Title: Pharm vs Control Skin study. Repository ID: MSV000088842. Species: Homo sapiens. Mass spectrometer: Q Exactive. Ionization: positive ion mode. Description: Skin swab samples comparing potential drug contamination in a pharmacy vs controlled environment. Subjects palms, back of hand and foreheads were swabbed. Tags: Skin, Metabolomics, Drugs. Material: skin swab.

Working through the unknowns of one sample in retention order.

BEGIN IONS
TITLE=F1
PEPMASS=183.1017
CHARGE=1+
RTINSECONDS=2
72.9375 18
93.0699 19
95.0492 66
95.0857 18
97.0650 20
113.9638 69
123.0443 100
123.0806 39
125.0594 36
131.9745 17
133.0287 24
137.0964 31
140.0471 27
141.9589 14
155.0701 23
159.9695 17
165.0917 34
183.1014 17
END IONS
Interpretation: Likely formula C10H14O3 ([M+H]+, ion C10H15O3+). Estimated probability 0.81.

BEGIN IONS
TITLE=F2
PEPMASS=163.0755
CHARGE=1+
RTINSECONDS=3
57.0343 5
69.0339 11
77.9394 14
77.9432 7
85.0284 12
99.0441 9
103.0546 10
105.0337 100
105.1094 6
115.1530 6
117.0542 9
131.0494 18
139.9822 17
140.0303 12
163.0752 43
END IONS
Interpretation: Peaks explained: 131.0494 C9H7O+, 105.0337 C7H5O+, 85.0284 C4H5O2+. Likely formula C10H10O2 ([M+H]+, ion C10H11O2+). Estimated probability 0.88.
Structure candidates for C10H10O2 [M+H]+, most likely first: Benzoylacetone, CC(=O)CC(=O)c1ccccc1 0.37 | something else 0.63

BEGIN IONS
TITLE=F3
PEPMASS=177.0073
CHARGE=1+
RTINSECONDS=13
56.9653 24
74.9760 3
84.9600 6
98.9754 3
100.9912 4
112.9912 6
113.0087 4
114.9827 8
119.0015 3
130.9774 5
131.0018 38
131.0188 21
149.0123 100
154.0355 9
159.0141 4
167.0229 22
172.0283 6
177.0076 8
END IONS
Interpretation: Probably not a sample metabolite as such: calcium adduct ion, CaC4H9O5+. Estimated probability 0.97.

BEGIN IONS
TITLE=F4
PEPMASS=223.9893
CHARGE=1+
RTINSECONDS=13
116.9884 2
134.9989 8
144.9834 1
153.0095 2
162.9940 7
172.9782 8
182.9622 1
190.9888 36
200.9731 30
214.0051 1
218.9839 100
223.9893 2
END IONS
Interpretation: Reads as metal adduct ion. Estimated probability 0.58.

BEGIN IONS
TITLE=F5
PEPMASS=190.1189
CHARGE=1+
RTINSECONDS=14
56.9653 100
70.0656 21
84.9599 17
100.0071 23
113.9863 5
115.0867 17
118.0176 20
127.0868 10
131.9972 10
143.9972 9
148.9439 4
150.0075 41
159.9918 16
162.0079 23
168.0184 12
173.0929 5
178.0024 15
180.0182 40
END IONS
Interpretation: Assigned ions: 173.0929 C7H13N2O3+, 127.0868 C6H11N2O+, 115.0867 C5H11N2O+, 70.0656 C4H8N+. Likely formula C7H15N3O3 ([M+H]+, ion C7H16N3O3+). Much of the strong signal is not assigned to this ion.

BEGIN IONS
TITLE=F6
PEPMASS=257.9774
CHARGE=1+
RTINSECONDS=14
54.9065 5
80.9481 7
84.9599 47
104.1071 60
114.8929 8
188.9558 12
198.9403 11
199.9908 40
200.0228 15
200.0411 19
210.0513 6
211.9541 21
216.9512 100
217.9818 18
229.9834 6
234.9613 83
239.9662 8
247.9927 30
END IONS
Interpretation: Reads as inorganic or metal-containing ion. Estimated probability 0.80.

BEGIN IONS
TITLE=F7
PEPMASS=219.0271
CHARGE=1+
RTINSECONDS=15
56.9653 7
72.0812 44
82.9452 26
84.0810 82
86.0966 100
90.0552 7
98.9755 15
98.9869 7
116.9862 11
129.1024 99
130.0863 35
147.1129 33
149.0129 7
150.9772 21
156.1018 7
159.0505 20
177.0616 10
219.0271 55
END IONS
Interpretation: By mass alone: 90.0552 C3H8NO2+.

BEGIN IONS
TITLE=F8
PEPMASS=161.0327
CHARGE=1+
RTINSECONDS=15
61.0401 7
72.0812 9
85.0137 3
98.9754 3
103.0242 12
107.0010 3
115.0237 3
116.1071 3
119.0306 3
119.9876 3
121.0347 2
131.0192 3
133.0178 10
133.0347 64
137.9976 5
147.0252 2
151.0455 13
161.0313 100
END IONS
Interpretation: Unassigned.

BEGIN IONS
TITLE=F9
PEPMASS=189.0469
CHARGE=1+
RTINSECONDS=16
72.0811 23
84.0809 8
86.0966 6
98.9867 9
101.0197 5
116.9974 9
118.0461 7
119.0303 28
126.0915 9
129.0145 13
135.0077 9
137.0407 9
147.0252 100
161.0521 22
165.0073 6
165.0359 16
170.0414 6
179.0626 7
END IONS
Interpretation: Precursor loses CO to 161.0521.

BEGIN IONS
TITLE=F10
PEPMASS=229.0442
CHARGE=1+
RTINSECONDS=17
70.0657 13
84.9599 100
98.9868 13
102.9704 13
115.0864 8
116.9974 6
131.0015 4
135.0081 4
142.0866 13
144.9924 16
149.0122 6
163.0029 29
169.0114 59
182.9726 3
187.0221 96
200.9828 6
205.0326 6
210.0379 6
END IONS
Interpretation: By mass alone: 70.0657 C4H8N+.

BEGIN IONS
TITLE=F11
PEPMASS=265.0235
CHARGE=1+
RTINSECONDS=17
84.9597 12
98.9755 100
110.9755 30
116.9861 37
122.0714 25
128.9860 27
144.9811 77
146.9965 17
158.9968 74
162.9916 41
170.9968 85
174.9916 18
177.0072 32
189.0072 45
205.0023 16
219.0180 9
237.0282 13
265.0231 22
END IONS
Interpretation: Probably not a sample metabolite as such: calcium adduct ion, CaC7H13O8+. Estimated probability 0.97.

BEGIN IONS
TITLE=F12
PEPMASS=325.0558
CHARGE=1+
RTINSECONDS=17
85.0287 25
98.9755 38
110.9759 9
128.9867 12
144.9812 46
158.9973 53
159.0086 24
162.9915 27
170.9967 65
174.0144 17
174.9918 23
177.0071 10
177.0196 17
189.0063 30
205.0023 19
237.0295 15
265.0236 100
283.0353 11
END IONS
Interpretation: By mass alone: 85.0287 C4H5O2+.

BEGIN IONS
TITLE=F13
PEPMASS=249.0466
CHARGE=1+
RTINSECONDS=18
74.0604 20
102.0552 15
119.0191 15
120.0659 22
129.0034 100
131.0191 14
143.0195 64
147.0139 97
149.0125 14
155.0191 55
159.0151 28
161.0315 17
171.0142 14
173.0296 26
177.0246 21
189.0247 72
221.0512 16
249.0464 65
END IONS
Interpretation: Precursor loses CO to 221.0512, C2H4O2 to 189.0247. By mass alone: 102.0552 C4H8NO2+, 74.0604 C3H8NO+.

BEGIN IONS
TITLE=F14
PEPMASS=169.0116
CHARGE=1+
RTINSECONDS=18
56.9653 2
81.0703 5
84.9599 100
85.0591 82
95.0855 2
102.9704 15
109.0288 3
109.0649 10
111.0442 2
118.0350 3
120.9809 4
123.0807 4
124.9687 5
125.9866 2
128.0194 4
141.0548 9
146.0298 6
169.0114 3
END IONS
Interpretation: No confident match or formula.

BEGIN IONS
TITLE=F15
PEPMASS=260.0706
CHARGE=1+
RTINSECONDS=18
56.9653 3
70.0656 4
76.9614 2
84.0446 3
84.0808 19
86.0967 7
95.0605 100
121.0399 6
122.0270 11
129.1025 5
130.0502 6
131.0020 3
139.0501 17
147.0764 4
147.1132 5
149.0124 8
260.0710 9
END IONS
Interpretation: Ion formula probably C9H14N3O4S+. Estimated probability 0.61.
Structure candidates for C9H13N3O4S [M+H]+, most likely first: NC(CSC(CC(=O)O)c1c[nH]cn1)C(=O)O 0.49 | something else 0.51

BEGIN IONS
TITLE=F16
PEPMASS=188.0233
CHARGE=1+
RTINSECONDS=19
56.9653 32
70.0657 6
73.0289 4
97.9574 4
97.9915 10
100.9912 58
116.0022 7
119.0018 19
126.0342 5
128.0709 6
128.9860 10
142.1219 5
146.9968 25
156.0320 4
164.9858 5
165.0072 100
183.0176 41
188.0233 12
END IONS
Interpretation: Probably not a sample metabolite as such: calcium adduct ion, CaC5H10NO4+. Estimated probability 0.84.

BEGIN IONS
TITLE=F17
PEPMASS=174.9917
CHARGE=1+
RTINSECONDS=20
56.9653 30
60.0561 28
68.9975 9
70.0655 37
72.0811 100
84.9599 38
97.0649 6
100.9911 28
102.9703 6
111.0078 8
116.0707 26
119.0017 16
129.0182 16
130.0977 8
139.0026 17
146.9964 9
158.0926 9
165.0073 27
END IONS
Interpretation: Probably not a sample metabolite as such: calcium adduct ion, CaC4H7O5+. A better scan would help confirm this. Estimated probability 0.91.

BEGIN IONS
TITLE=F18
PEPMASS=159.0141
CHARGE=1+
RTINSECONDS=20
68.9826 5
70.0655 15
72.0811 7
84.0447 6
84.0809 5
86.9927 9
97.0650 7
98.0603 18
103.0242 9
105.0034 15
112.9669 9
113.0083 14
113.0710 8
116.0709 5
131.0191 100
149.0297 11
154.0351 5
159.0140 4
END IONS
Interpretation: Precursor loses CO to 131.0191, CH2O2 to 113.0083.

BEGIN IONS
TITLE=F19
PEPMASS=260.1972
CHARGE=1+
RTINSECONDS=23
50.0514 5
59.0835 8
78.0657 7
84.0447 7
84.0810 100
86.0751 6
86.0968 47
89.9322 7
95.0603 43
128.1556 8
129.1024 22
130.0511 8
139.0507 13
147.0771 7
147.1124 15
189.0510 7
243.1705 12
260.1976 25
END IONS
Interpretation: Fragment formulas: 129.1024 C6H13N2O+, 95.0603 C5H7N2+, 86.0968 C5H12N+, 84.0810 C5H10N+. Tentatively H-Lys-Leu-OH, CC(C)CC(NC(=O)C(N)CCCCN)C(=O)O or a related isomer (C12H25N3O3, [M+H]+). Likely class: Carboxylic acids and derivatives. Estimated probability 0.64.
Structure candidates for C12H25N3O3 [M+H]+, most likely first: leucyllysine, CC(C)CC(N)C(=O)NC(CCCCN)C(=O)O 0.09 | H-Lys-Leu-OH, CC(C)CC(NC(=O)C(N)CCCCN)C(=O)O 0.06 | Lysyl-Isoleucine, CCC(C)C(NC(=O)C(N)CCCCN)C(=O)O 0.04 | something else 0.81

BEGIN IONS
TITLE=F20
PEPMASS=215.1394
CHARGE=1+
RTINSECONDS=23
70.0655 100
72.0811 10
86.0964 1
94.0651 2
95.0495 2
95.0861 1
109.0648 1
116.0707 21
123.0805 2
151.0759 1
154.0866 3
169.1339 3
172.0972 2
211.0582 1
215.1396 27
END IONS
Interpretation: Likely formula C10H18N2O3 ([M+H]+, ion C10H19N2O3+). Likely class: Carboxylic acids and derivatives. Estimated probability 0.99.
Structure candidates for C10H18N2O3 [M+H]+, most likely first: H-Pro-Val-OH, CC(C)C(NC(=O)C1CCCN1)C(=O)O 0.11 | something else 0.89

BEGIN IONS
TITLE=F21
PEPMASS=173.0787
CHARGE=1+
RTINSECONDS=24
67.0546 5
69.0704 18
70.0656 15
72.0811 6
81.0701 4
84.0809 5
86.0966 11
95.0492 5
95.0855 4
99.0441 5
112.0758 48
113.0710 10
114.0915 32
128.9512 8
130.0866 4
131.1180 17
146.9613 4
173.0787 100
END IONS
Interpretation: By mass alone: 113.0710 C5H9N2O+, 99.0441 C5H7O2+, 70.0656 C4H8N+. Possible markers: 70.0656 (proline immonium).

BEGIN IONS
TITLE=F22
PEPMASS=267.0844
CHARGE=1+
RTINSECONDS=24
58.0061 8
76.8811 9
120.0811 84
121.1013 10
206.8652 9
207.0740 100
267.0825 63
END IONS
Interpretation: By mass alone: 120.0811 C8H10N+. Possible markers: 120.0811 (phenylalanine immonium).

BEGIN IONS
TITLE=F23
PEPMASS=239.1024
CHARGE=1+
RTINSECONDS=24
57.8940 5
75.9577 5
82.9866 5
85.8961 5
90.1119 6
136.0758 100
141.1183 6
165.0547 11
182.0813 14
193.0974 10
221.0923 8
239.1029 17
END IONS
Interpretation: [M+H]+ of C11H14N2O4; probably Gly-Tyr, NCC(=O)NC(Cc1ccc(O)cc1)C(=O)O or a near isomer. Likely class: Carboxylic acids and derivatives. Estimated probability 0.78.
Structure candidates for C11H14N2O4 [M+H]+, most likely first: Gly-Tyr, NCC(=O)NC(Cc1ccc(O)cc1)C(=O)O 0.78 | something else 0.22

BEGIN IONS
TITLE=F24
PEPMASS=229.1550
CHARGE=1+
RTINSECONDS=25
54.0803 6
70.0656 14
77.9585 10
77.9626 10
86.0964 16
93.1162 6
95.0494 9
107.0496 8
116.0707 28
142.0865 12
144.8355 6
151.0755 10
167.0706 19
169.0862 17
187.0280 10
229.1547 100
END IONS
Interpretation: Ion formula probably C11H21N2O3+. Likely class: Carboxylic acids and derivatives. Estimated probability 0.61.
Structure candidates for C11H20N2O3 [M+H]+, most likely first: H-Ile-Pro-OH, CCC(C)C(N)C(=O)N1CCCC1C(=O)O 0.25 | Leucylproline, CC(C)CC(N)C(=O)N1CCCC1C(=O)O 0.04 | something else 0.71

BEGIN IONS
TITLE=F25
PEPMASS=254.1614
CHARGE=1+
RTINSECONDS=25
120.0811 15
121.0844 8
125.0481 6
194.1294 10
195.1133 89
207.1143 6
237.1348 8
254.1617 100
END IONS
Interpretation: Assigned ions: 237.1348 C11H17N4O2+, 195.1133 C10H15N2O2+, 194.1294 C10H16N3O+, 120.0811 C8H10N+. Tentatively Verpacamide A, NC(N)=NCCCC1NC(=O)C2CCCN2C1=O or a related isomer (C11H19N5O2, [M+H]+). Likely class: Carboxylic acids and derivatives. Estimated probability 0.54.
Structure candidates for C11H19N5O2 [M+H]+, most likely first: Verpacamide A, NC(N)=NCCCC1NC(=O)C2CCCN2C1=O 0.54 | something else 0.46
